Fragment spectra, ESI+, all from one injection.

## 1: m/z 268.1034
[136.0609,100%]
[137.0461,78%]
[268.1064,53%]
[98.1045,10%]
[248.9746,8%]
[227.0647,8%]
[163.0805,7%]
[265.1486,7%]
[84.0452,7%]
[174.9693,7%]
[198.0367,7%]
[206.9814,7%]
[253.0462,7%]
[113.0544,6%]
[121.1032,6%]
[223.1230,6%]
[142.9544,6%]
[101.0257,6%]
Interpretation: Losses from the precursor: C5H8O4 to 136.0609. tR 33 s.

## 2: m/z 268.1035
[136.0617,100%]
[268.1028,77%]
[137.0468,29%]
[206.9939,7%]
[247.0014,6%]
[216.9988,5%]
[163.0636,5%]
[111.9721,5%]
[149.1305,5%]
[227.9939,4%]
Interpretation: Best ion formula, uncertain: C10H14N5O4+. tR 35 s.
Assigned peaks: 136.0617 C5H6N5+ loss of C5H8O4 | 137.0468 C7H7NO2+• | 268.1028 C10H14N5O4+ (precursor)
Possible structures for C10H13N5O4 [M+H]+ (probability): Adenosine, Nc1ncnc2c1ncn2C1OC(CO)C(O)C1O (0.26) | 2-(hydroxymethyl)-5-(2-imino-1H-purin-9-yl)oxolane-3,4-diol, N=c1nc2c(c[nH]1)ncn2C1OC(CO)C(O)C1O (0.06) | 2-(6-aminopurin-9-yl)-5-methoxyoxolane-3,4-diol, COC1OC(n2cnc3c(N)ncnc32)C(O)C1O (0.06) | 2-(6-aminopurin-9-yl)oxane-3,4,5-triol, Nc1ncnc2c1ncn2C1OCC(O)C(O)C1O (0.04) | other (0.58)

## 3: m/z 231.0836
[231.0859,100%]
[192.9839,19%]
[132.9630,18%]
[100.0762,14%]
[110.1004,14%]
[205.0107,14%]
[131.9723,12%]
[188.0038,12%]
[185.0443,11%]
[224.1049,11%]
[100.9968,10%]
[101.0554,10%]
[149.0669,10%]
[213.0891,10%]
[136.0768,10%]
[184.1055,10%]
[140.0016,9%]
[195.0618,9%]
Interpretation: Losses from the precursor: 2 H2O to 195.0618. tR 36 s.

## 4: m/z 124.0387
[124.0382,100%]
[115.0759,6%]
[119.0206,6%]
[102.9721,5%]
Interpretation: Best ion formula, uncertain: C6H6NO2+. A better scan would help confirm this. tR 37 s.

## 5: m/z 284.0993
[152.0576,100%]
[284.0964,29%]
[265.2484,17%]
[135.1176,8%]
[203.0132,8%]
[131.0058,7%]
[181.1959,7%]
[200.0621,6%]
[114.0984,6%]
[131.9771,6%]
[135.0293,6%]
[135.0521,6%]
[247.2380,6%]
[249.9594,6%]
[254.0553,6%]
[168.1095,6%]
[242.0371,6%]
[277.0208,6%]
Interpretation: The ion is C10H14N5O5+. A better scan would help confirm this. tR 38 s.
Assigned peaks: 152.0576 C7H8N2O2+• | 284.0964 C10H14N5O5+ (precursor)

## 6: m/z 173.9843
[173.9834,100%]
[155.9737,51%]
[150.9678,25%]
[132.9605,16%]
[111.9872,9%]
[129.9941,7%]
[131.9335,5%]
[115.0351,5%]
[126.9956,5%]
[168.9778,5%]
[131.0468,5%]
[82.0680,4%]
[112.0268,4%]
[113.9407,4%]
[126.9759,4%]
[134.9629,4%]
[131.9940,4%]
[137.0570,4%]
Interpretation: Reads as inorganic or metal-containing ion. tR 40 s.

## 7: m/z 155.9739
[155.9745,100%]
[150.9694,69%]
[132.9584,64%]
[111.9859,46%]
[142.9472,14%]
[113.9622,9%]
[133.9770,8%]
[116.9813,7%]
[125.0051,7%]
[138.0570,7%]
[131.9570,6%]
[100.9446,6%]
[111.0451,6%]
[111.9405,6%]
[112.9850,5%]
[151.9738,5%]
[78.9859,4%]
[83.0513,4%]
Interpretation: Reads as inorganic or metal-containing ion. tR 40 s.

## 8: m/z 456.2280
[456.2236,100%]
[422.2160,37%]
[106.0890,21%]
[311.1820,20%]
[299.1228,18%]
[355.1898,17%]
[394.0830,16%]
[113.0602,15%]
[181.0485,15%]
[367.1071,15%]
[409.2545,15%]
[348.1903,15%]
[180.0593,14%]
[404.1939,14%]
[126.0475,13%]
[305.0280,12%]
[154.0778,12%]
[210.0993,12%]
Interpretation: Fragments with one fitting formula: 113.0602 C6H9O2+. tR 40 s.

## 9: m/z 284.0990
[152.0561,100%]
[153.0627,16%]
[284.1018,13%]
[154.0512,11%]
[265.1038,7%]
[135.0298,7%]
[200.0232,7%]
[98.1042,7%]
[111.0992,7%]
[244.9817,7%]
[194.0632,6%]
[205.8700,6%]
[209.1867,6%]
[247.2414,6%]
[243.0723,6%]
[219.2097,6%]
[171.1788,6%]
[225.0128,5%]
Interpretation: C10H14N5O5+; most likely C10H13N5O5 as [M+H]+. No structure assigned. tR 40 s.
Assigned peaks: 135.0298 C5H3N4O+ loss of C5H11NO4 | 152.0561 C5H6N5O+ loss of C5H8O4 | 243.0723 C8H11N4O5+ loss of C2H3N | 284.1018 C10H14N5O5+ (precursor)

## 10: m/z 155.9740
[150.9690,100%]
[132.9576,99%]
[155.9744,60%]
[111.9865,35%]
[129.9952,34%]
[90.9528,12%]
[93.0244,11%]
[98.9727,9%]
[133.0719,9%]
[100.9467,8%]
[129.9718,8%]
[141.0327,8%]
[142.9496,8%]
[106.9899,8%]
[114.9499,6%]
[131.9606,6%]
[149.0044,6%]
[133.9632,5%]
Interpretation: Reads as inorganic or metal-containing ion. tR 41 s.

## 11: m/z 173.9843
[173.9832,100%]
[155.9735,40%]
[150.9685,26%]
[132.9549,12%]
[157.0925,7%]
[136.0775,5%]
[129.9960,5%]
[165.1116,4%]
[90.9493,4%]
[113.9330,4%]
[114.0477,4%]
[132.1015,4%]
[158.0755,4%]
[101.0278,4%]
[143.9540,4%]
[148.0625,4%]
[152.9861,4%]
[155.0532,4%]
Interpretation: Losses from the precursor: H2O to 155.9735. tR 42 s.

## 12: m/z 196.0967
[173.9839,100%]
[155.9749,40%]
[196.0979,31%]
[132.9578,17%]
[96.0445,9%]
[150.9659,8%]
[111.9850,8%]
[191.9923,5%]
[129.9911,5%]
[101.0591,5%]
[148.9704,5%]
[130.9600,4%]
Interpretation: Best ion formula, uncertain: C10H14NO3+. A better scan would help confirm this. Much of the strong signal is not assigned to this ion. tR 42 s.

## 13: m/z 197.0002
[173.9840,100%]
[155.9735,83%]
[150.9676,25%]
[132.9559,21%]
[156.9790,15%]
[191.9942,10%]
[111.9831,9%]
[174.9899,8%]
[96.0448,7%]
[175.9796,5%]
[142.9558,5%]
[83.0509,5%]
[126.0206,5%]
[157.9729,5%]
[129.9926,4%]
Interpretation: Reads as inorganic or metal-containing ion. tR 42 s.

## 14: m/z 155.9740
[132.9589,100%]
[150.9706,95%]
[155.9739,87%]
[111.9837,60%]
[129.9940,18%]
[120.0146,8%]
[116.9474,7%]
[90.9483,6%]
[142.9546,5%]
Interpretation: Reads as inorganic or metal-containing ion. tR 43 s.

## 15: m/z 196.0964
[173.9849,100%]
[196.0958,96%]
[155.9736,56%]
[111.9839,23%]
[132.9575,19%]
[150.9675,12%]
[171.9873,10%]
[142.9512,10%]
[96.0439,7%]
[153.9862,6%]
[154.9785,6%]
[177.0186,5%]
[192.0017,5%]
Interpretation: Best ion formula, uncertain: C10H14NO3+. A better scan would help confirm this. Much of the strong signal is not assigned to this ion. tR 43 s.

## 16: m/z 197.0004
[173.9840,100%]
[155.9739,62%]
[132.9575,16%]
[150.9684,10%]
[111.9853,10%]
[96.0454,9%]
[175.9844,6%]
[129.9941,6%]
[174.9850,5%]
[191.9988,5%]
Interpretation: Reads as inorganic or metal-containing ion. tR 43 s.

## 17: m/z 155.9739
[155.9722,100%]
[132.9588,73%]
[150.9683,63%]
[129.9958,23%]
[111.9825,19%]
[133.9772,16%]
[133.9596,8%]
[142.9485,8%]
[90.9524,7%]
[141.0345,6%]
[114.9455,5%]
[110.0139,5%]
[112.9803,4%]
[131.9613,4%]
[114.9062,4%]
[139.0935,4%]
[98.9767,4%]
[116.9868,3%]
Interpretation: Reads as inorganic or metal-containing ion. tR 44 s.

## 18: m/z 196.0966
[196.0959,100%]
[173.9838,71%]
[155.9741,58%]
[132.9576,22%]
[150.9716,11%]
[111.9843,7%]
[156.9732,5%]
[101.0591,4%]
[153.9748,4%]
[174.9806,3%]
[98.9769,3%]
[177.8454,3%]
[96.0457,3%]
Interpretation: Best ion formula, uncertain: C10H14NO3+. A better scan would help confirm this. Much of the strong signal is not assigned to this ion. tR 44 s.

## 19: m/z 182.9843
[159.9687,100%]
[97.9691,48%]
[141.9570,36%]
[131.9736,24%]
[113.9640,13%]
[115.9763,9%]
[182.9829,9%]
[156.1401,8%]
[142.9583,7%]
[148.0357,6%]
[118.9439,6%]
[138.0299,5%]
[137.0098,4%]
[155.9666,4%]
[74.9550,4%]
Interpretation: Reads as inorganic or metal-containing ion. tR 44 s.

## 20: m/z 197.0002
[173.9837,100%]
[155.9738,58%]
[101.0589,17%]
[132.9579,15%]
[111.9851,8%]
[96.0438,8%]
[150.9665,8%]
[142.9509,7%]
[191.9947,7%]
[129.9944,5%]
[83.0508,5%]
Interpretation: Reads as inorganic or metal-containing ion. tR 45 s.

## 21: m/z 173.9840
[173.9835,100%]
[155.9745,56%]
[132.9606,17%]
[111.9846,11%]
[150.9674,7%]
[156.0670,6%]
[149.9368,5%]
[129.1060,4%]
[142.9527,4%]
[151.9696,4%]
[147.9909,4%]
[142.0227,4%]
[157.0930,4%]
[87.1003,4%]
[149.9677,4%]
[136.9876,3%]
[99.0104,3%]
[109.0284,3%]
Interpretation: Reads as inorganic or metal-containing ion. A better scan would help confirm this. tR 45 s.

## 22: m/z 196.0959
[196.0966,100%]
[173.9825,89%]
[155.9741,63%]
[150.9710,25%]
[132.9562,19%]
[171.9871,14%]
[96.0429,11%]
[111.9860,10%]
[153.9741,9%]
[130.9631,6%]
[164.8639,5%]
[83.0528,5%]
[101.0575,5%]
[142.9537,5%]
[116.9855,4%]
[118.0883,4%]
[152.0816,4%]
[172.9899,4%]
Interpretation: Best ion formula, uncertain: C10H14NO3+. A better scan would help confirm this. Much of the strong signal is not assigned to this ion. tR 45 s.

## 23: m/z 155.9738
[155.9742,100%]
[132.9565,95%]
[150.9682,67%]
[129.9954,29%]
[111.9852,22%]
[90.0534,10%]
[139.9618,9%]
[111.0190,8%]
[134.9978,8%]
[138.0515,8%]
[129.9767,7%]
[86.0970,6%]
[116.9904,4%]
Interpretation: Reads as inorganic or metal-containing ion. tR 46 s.

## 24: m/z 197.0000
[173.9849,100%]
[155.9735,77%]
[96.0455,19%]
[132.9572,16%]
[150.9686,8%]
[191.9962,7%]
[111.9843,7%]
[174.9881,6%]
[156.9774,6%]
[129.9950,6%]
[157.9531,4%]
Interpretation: Reads as inorganic or metal-containing ion. tR 46 s.

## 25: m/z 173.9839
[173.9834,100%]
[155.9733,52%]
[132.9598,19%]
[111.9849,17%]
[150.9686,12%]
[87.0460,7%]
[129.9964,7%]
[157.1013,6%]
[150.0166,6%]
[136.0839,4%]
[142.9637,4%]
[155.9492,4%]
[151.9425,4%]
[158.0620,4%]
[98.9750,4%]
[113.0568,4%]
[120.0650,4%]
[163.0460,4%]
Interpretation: Reads as inorganic or metal-containing ion. A better scan would help confirm this. tR 46 s.

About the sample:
Source: Mus musculus
Acquired on: maXis
Study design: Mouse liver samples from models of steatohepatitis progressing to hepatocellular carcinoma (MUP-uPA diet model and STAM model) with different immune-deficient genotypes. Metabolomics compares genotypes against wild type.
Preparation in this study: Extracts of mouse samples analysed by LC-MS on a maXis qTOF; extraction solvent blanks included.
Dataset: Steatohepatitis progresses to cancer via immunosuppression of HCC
